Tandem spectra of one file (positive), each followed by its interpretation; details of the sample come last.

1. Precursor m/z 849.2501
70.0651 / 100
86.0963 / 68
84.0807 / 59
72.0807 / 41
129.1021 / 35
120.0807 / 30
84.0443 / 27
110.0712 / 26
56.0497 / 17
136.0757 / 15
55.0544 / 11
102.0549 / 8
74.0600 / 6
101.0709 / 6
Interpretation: Low-mass fragments fit 110.0712 C5H8N3+, 102.0549 C4H8NO2+, 101.0709 C4H9N2O+, 86.0963 C5H12N+, 84.0807 C5H10N+, 84.0443 C4H6NO+, 74.0600 C3H8NO+, 72.0807 C4H10N+, 70.0651 C4H8N+, 56.0497 C3H6N+, 55.0544 C4H7+. Eluted at 312 s.

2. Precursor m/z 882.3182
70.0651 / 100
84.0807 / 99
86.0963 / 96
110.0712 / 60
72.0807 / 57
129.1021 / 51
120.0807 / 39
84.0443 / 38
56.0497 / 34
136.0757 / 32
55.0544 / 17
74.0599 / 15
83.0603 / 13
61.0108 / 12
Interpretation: Low-mass fragments fit 110.0712 C5H8N3+, 86.0963 C5H12N+, 84.0807 C5H10N+, 84.0443 C4H6NO+, 83.0603 C4H7N2+, 74.0599 C3H8NO+, 72.0807 C4H10N+, 70.0651 C4H8N+, 56.0497 C3H6N+, 55.0544 C4H7+. Eluted at 312 s.

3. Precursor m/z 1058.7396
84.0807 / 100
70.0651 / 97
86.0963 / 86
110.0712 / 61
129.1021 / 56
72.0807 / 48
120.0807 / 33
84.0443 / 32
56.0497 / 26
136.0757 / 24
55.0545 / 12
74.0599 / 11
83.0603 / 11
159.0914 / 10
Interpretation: Low-mass fragments fit 159.0914 C10H11N2+, 110.0712 C5H8N3+, 86.0963 C5H12N+, 84.0807 C5H10N+, 84.0443 C4H6NO+, 83.0603 C4H7N2+, 74.0599 C3H8NO+, 72.0807 C4H10N+, 70.0651 C4H8N+, 56.0497 C3H6N+, 55.0545 C4H7+. Eluted at 312 s.

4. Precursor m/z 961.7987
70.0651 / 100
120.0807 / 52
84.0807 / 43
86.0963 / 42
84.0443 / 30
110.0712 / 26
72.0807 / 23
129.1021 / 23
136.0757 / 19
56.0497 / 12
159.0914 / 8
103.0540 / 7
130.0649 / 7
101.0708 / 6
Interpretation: Low-mass fragments fit 159.0914 C10H11N2+, 130.0649 C9H8N+, 110.0712 C5H8N3+, 103.0540 C8H7+, 101.0708 C4H9N2O+, 86.0963 C5H12N+, 84.0807 C5H10N+, 84.0443 C4H6NO+, 72.0807 C4H10N+, 70.0651 C4H8N+, 56.0497 C3H6N+. Eluted at 312 s.

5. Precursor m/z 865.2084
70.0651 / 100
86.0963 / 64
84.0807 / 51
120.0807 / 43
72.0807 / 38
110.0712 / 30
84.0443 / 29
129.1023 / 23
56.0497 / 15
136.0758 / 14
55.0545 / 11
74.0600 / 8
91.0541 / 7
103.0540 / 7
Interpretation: Low-mass fragments fit 110.0712 C5H8N3+, 103.0540 C8H7+, 91.0541 C7H7+, 86.0963 C5H12N+, 84.0807 C5H10N+, 84.0443 C4H6NO+, 74.0600 C3H8NO+, 72.0807 C4H10N+, 70.0651 C4H8N+, 56.0497 C3H6N+, 55.0545 C4H7+. Eluted at 312 s.

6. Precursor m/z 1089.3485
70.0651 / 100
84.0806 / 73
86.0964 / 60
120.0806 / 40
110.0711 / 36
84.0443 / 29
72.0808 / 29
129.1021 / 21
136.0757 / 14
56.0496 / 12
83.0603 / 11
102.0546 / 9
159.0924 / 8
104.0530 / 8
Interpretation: Low-mass fragments fit 110.0711 C5H8N3+, 102.0546 C4H8NO2+, 86.0964 C5H12N+, 84.0806 C5H10N+, 84.0443 C4H6NO+, 83.0603 C4H7N2+, 72.0808 C4H10N+, 70.0651 C4H8N+, 56.0496 C3H6N+. Eluted at 313 s.

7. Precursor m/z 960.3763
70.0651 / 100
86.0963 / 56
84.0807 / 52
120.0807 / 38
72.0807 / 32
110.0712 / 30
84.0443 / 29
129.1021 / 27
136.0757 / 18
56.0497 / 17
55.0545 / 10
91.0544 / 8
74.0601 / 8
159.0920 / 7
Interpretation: Low-mass fragments fit 159.0920 C10H11N2+, 110.0712 C5H8N3+, 91.0544 C7H7+, 86.0963 C5H12N+, 84.0807 C5H10N+, 84.0443 C4H6NO+, 74.0601 C3H8NO+, 72.0807 C4H10N+, 70.0651 C4H8N+, 56.0497 C3H6N+, 55.0545 C4H7+. Eluted at 313 s.

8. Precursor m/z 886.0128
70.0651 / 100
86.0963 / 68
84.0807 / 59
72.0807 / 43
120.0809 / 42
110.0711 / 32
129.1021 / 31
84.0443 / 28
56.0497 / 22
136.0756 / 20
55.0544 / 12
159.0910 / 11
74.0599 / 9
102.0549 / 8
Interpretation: Low-mass fragments fit 159.0910 C10H11N2+, 110.0711 C5H8N3+, 102.0549 C4H8NO2+, 86.0963 C5H12N+, 84.0807 C5H10N+, 84.0443 C4H6NO+, 74.0599 C3H8NO+, 72.0807 C4H10N+, 70.0651 C4H8N+, 56.0497 C3H6N+, 55.0544 C4H7+. Eluted at 313 s.

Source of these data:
Source: Mus musculus
MS platform: Q Exactive
Material: liver
Extract: 70% methanol
Data set: BAAT knockout mouse metabolome
Accession: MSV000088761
